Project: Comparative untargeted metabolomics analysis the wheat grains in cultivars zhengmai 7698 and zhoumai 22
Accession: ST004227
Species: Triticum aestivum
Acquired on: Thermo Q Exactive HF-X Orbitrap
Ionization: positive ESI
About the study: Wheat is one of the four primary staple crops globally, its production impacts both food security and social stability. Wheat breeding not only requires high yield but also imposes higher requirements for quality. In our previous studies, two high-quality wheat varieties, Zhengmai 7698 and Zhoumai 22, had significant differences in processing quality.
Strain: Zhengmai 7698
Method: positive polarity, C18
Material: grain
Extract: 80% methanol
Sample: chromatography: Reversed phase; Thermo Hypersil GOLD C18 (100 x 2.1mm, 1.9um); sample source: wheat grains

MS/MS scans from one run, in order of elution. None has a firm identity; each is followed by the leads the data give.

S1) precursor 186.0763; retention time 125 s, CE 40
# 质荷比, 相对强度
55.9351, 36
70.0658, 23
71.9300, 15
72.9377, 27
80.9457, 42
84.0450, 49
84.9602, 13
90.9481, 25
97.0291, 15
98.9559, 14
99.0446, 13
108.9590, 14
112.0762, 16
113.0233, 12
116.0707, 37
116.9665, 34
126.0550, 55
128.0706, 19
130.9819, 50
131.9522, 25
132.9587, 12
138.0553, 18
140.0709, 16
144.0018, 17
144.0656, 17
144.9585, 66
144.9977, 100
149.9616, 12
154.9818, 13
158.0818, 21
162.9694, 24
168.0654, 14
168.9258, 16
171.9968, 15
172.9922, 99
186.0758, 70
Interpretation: Tentative composition C8H12NO4+. This ion alone may not settle the call. The spectrum may be mixed.

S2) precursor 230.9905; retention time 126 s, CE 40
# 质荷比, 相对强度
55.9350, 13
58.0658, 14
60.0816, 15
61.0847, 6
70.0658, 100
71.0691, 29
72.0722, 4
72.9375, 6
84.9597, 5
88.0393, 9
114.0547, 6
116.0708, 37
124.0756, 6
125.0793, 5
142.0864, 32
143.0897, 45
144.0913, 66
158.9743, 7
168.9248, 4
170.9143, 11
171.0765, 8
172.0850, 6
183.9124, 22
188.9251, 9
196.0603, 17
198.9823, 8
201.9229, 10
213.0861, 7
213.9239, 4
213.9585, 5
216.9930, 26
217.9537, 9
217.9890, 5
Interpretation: Formula: undetermined. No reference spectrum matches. The spectrum may be mixed.

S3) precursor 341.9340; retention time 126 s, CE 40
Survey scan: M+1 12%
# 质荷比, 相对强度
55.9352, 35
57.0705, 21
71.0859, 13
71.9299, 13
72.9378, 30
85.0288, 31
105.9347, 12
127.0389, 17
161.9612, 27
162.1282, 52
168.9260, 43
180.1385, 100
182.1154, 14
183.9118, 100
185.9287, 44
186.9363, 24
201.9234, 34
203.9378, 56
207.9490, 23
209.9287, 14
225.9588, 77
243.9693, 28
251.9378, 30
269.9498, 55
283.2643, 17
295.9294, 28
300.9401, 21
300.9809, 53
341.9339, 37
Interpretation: Likely inorganic or metal-containing ion. Estimated probability 0.80.

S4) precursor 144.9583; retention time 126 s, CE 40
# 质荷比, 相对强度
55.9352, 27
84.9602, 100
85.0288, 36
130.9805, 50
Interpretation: Likely inorganic or metal-containing ion. Estimated probability 0.80. The spectrum may be mixed.

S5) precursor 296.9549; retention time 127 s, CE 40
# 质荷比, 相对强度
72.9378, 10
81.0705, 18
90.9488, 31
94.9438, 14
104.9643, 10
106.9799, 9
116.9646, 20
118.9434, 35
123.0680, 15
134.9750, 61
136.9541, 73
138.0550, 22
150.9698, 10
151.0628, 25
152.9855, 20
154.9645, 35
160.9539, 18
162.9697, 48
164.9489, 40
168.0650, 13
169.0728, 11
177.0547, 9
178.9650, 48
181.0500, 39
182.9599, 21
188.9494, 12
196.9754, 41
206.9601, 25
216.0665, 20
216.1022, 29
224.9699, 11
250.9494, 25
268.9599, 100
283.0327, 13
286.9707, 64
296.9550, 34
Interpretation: Likely inorganic or metal-containing ion. Estimated probability 0.80.

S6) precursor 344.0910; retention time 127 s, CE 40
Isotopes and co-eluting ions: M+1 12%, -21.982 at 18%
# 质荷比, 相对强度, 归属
55.9351, 1, 
70.0655, 1, C4H8N+
72.9379, 1, 
85.0288, 1, C4H5O2+
112.0215, 2, C5H6NS+
114.0289, 1, 
137.0705, 1, C7H9N2O+
144.9580, 2, 
153.0658, 6, C7H9N2O2+
165.0656, 5, C8H9N2O2+
167.0810, 1, C8H11N2O2+
179.0643, 1, C9H11N2S+
182.0816, 1, C9H12NO3+
191.0820, 2, C10H11N2O2+
197.0379, 15, C8H9N2O2S+
217.0257, 1, 
219.9944, 3, 
220.0202, 2, 
223.0539, 1, C10H11N2O2S+
225.0692, 9, C10H13N2O2S+
238.9747, 2, 
241.0643, 9, C10H13N2O3S+
269.0590, 12, C11H13N2O4S+ (loss of C2H5NO2)
280.0758, 7, C12H14N3O3S+ (loss of CH2O2 + H2O)
298.0865, 2, C12H16N3O4S+ (loss of CH2O2)
326.0802, 20, C13H16N3O5S+ (loss of H2O)
327.0847, 2, 
344.0908, 100, C13H18N3O6S+ (precursor)
Interpretation: Ion C13H18N3O6S+, likely [M+H]+ of C13H17N3O6S; structure open. Estimated probability 0.71.

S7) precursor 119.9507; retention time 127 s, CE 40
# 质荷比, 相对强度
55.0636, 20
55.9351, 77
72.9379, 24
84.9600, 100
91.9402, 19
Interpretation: Likely inorganic or metal-containing ion. Estimated probability 0.65. The spectrum may be mixed.

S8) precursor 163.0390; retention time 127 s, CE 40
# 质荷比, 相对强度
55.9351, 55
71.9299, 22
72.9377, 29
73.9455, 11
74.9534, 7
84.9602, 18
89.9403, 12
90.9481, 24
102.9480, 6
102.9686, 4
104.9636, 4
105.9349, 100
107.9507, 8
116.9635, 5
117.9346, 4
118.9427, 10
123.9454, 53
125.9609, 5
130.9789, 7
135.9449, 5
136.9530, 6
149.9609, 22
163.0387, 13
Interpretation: Likely inorganic or metal-containing ion. Estimated probability 0.80. The spectrum may be mixed.

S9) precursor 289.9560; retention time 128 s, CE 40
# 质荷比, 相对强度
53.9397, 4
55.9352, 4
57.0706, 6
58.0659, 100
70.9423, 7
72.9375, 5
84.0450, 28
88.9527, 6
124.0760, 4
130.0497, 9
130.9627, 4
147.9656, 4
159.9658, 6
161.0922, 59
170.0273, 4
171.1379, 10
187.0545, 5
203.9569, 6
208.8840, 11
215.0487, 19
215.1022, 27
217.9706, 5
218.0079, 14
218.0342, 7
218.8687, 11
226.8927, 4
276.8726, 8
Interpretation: Fragments with one fitting formula: 84.0450 C4H6NO+, 58.0659 C3H8N+, 57.0706 C4H9+. Often a marker: 84.0450 (glutamate or glutamine fragment); isomers are possible. Formula: undetermined. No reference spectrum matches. The spectrum may be mixed.

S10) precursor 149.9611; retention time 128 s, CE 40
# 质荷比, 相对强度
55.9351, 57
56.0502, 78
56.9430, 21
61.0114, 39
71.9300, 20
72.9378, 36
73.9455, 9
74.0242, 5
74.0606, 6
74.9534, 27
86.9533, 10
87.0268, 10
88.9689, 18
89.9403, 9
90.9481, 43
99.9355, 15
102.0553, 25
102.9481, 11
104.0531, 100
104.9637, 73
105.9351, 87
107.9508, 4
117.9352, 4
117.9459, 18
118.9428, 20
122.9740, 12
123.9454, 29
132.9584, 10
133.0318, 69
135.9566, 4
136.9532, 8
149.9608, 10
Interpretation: Likely inorganic or metal-containing ion. Estimated probability 0.80. The spectrum may be mixed.

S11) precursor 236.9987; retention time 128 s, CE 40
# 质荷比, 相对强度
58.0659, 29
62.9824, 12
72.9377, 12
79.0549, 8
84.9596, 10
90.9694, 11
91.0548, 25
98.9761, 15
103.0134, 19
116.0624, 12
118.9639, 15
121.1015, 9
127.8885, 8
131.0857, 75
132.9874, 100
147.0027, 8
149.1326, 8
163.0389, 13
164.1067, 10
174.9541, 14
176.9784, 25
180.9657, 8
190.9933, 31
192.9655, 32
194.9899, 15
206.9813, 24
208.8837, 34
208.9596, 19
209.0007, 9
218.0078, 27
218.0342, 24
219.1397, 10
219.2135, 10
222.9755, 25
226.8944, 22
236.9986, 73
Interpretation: Likely inorganic or metal-containing ion. Estimated probability 0.80. The spectrum may be mixed.

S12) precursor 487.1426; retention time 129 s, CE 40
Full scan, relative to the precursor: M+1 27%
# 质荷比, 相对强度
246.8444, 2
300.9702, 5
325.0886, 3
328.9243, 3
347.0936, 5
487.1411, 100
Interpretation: Tentative composition C19H28NaO13+. A better scan would help confirm this.

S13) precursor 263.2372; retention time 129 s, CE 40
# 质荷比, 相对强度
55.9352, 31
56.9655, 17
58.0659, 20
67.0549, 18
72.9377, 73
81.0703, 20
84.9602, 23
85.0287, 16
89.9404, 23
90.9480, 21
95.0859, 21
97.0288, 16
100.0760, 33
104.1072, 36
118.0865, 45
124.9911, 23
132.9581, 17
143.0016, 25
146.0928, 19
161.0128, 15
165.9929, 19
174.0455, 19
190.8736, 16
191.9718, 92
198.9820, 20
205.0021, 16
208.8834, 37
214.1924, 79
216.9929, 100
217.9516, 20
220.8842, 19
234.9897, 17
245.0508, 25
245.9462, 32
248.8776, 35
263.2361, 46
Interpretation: Fragments with one fitting formula: 95.0859 C7H11+, 81.0703 C6H9+, 67.0549 C5H7+, 58.0659 C3H8N+. Formula: undetermined. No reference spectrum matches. The spectrum may be mixed.

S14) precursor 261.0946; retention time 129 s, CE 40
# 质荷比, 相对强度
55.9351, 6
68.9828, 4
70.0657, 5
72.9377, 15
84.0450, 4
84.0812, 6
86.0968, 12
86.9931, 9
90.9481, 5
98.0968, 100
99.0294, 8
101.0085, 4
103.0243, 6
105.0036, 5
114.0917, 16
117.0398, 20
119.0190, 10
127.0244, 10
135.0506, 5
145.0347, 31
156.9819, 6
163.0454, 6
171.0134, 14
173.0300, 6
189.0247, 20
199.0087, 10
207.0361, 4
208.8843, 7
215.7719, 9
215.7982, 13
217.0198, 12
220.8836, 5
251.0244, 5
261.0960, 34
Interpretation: Fragments with one fitting formula: 114.0917 C6H12NO+, 98.0968 C6H12N+, 86.0968 C5H12N+, 84.0812 C5H10N+. Formula: undetermined. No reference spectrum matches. The spectrum may be mixed.

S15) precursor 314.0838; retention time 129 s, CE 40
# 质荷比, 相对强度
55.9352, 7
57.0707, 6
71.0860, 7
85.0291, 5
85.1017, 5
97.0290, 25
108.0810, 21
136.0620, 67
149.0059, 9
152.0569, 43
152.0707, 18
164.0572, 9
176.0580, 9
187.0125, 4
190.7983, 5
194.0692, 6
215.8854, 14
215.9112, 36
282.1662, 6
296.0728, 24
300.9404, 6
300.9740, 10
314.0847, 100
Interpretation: Fragments with one fitting formula: 108.0810 C7H10N+, 97.0290 C5H5O2+, 85.1017 C6H13+, 85.0291 C4H5O2+, 71.0860 C5H11+, 57.0707 C4H9+. Formula: undetermined. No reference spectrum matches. The spectrum may be mixed.
